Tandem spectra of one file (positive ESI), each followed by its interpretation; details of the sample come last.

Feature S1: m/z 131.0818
56.0500  28 = C3H6N+ loss of C2H5NO2
58.0656  11 = C3H8N+ loss of C2H3NO2
74.0603  23 = C3H8NO+ loss of C2H3NO
85.0762  18 = C4H9N2+ loss of CH2O2
86.0602  10 = C4H8NO+ loss of CH3NO
86.0965  100
88.0394  9 = C3H6NO2+ loss of C2H5N
90.0550  10 = C3H8NO2+ loss of C2H3N
102.0551  57 = C4H8NO2+ loss of CH3N
131.0819  50 = precursor
-> C5H11N2O2+; most likely C5H10N2O2 as [M+H]+. No structure assigned. Likely class: Carboxylic acids and derivatives. Elutes at 33 s.

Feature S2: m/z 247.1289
72.0811  100 = C4H10N+
84.0445  35 = C4H6NO+
116.0709  17 = C5H10NO2+
118.0865  91 = C5H12NO2+
119.0900  7
124.0873  28
130.0502  22 = C5H8NO3+
184.0973  27 = C9H14NO3+ loss of CH5NO2
230.1028  19 = C10H16NO5+ loss of NH3
247.1290  22 = precursor
-> Tentatively gamma-glutamylvaline, CC(C)C(NC(=O)CCC(N)C(=O)O)C(=O)O (C10H18N2O5, [M+H]+). Likely class: Carboxylic acids and derivatives. Elutes at 29 s.
Chance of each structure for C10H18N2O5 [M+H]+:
- gamma-glutamylvaline, CC(C)C(NC(=O)CCC(N)C(=O)O)C(=O)O, p=69%
- 2-amino-5-[[(1S)-1-carboxybutyl]amino]-5-oxopentanoic acid, CCCC(NC(=O)CCC(N)C(=O)O)C(=O)O, p=4%
- other, p=27%

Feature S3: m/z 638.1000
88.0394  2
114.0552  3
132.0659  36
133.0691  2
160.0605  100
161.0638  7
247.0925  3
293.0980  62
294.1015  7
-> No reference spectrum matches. Formula: undetermined. Low-mass fragments fit 160.0605 C6H10NO4+, 132.0659 C5H10NO3+. Elutes at 33 s.

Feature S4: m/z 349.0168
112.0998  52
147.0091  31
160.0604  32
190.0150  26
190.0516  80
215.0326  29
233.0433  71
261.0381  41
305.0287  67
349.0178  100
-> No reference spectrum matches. Formula: undetermined. Elutes at 32 s.

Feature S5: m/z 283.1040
137.0462  26 = C5H5N4O+
151.0617  100 = C6H7N4O+
152.0652  5
164.9209  4
164.9299  4
257.0744  5
-> C11H15N4O5+; most likely C11H14N4O5 as [M+H]+. No structure assigned. Elutes at 29 s.
Chance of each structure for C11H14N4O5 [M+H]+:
- 1-Methylinosine, Cn1cnc2c(ncn2C2OC(CO)C(O)C2O)c1=O, p=20%
- 6-O-methylinosine, COc1ncnc2c1ncn2C1OC(CO)C(O)C1O, p=15%
- Cn1cnc(=O)c2ncn(C3OC(CO)C(O)C3O)c21, p=3%
- dehydrocoformycin, O=C1CNC=Nc2c1ncn2C1OC(CO)C(O)C1O, p=3%
- other, p=59%

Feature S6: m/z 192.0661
58.0657  20
94.0653  40 = C6H8N+ loss of C4H2O3
99.0078  15 = C4H3O3+ loss of C6H7N
102.0552  25
116.0709  58
129.0186  25
146.0275  15
146.0604  100 = C9H8NO+ loss of CH2O2
150.0552  27 = C8H8NO2+ loss of C2H2O
174.0553  43 = C10H8NO2+ loss of H2O
-> Best ion formula, uncertain: C10H10NO3+. Elutes at 32 s.

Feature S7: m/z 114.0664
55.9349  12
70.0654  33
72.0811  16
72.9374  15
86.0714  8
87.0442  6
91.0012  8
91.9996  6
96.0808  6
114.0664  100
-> Best ion formula, uncertain: C4H8N3O+. Elutes at 29 s.

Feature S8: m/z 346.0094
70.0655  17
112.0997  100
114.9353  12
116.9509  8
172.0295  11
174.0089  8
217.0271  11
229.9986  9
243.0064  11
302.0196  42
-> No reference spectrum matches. Formula: undetermined. Precursor loses CO2 to 302.0196. Low-mass fragments fit 70.0655 C4H8N+. Elutes at 34 s.

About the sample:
Source: Homo sapiens
Instrument: Q Exactive
Study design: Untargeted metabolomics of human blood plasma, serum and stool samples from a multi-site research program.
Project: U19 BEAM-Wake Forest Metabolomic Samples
Keywords: Serum, Plasma, Fecal
